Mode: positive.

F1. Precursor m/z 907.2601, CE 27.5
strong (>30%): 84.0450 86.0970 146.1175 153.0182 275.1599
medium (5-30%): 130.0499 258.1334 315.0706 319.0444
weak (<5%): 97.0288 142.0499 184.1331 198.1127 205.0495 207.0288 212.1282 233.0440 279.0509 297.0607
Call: Low-mass fragments fit 146.1175 C7H16NO2+, 130.0499 C5H8NO3+.

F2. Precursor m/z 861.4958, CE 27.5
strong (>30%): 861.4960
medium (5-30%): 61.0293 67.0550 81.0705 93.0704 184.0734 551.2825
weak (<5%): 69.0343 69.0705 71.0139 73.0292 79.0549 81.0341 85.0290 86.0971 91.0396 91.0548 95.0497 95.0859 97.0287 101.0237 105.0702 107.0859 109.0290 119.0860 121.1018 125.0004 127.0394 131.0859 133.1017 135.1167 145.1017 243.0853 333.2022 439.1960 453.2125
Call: Low-mass fragments fit 97.0287 C5H5O2+, 95.0859 C7H11+, 93.0704 C7H9+.

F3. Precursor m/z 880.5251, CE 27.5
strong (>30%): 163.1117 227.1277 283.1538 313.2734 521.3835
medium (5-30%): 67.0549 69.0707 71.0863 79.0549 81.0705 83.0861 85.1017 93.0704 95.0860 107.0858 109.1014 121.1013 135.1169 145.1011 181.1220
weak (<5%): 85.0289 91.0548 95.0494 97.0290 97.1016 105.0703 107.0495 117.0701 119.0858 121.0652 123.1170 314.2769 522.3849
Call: Likely formula C43H74O17 ([M+NH4]+, ion C43H78NO17+).

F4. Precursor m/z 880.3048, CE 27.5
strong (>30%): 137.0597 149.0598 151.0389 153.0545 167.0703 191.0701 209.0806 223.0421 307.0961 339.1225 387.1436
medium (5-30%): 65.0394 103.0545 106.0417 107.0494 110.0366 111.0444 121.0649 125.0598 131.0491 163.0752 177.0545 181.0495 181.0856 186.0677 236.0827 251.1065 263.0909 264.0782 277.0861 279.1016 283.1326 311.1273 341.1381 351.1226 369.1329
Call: Low-mass fragments fit 167.0703 C9H11O3+, 153.0545 C8H9O3+, 137.0597 C8H9O2+.

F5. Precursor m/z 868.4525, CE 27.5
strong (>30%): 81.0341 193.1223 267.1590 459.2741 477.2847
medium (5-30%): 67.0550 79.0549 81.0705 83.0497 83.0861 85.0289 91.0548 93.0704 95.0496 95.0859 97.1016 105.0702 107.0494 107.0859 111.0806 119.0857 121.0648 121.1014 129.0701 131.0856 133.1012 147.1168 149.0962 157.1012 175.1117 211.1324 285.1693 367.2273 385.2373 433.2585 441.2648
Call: Low-mass fragments fit 119.0857 C9H11+, 105.0702 C8H9+, 95.0496 C6H7O+.

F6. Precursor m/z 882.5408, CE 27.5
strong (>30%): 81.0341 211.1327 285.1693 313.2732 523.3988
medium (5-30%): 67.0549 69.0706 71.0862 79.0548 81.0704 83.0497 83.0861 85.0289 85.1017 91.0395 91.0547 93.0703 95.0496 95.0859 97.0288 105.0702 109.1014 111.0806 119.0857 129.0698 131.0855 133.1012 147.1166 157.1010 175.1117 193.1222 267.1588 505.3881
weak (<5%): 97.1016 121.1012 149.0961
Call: Likely formula C43H76O17 ([M+NH4]+, ion C43H80NO17+).

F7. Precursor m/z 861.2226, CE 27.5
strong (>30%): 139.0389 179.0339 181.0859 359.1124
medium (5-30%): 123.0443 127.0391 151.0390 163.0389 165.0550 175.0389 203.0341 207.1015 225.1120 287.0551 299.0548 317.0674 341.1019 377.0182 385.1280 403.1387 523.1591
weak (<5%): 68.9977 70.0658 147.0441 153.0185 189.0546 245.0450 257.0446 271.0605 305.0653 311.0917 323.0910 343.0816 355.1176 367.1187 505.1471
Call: Low-mass fragments fit 139.0389 C7H7O3+, 127.0391 C6H7O3+, 123.0443 C7H7O2+.

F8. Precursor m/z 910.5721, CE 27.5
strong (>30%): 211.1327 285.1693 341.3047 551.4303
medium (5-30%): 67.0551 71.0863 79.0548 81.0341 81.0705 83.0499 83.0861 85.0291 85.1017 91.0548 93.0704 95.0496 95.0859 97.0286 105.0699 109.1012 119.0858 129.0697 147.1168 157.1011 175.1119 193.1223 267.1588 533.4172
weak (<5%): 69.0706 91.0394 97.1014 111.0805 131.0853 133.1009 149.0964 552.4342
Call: Likely formula C45H80O17 ([M+NH4]+, ion C45H84NO17+).

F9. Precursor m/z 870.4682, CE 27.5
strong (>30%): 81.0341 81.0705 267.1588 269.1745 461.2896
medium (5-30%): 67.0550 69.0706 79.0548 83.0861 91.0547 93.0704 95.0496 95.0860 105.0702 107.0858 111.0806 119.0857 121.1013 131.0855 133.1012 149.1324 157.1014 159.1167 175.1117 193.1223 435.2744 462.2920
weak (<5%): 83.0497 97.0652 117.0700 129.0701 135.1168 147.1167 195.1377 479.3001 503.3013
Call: Likely formula C40H68O19 ([M+NH4]+, ion C40H72NO19+).

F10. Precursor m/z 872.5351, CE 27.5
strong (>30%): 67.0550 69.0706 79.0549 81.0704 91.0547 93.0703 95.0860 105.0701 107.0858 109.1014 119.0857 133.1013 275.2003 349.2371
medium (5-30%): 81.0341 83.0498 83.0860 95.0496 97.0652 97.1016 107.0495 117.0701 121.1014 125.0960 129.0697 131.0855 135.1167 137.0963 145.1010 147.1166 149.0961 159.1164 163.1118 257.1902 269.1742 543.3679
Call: Low-mass fragments fit 105.0701 C8H9+, 93.0703 C7H9+, 91.0547 C7H7+. Commonly read as 91.0547 (benzyl or tropylium), though other structures fit.

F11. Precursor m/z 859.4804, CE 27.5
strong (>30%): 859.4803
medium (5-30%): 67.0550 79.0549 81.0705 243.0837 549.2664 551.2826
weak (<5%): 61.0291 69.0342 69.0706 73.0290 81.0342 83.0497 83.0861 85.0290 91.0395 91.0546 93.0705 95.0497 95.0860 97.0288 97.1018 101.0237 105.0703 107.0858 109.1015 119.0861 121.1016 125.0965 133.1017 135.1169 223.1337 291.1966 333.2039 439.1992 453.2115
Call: Best ion formula, uncertain: C45H72NaO14+.

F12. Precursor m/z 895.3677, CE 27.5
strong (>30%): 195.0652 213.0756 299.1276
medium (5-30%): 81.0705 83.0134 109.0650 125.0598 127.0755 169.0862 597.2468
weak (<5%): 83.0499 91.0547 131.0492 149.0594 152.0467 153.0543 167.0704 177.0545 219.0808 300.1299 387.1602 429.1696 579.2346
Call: Low-mass fragments fit 169.0862 C9H13O3+, 127.0755 C7H11O2+, 109.0650 C7H9O+.

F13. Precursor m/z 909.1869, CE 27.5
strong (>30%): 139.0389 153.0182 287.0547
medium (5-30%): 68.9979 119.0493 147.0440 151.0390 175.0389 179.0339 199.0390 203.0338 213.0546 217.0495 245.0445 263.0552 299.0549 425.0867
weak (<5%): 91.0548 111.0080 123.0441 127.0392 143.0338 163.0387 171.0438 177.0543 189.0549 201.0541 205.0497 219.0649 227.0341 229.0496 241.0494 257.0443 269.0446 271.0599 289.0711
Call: Best ion formula, uncertain: C46H37O20+.

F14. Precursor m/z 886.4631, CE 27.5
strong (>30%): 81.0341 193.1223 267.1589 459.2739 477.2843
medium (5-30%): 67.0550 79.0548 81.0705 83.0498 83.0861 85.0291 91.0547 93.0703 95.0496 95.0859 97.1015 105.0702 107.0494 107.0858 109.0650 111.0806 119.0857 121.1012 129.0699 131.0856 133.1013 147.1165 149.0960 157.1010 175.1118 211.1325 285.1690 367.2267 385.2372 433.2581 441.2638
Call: Low-mass fragments fit 105.0702 C8H9+, 95.0496 C6H7O+, 91.0547 C7H7+. Commonly read as 91.0547 (benzyl or tropylium), though other structures fit.

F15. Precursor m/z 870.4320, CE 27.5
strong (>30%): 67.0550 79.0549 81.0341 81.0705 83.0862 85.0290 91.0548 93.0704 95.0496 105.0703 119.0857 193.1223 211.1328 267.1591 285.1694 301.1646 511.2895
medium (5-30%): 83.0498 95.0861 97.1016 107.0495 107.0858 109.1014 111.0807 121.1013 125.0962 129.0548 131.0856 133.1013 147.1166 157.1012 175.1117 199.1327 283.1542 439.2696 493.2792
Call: Best ion formula, uncertain: C39H68NO20+.

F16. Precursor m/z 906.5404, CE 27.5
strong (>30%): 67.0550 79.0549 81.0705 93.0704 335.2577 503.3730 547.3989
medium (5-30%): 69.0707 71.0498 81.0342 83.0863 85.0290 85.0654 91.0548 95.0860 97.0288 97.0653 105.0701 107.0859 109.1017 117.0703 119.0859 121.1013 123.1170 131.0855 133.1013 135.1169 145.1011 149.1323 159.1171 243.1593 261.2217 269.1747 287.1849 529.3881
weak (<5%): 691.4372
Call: Low-mass fragments fit 107.0859 C8H11+, 95.0860 C7H11+, 93.0704 C7H9+.

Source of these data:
Species named by the depositors: Morella rubra
Mass spectrometer: Q Exactive
Dataset: Reference metabolome of Morella rubra, several tissues, redundant spectra removed
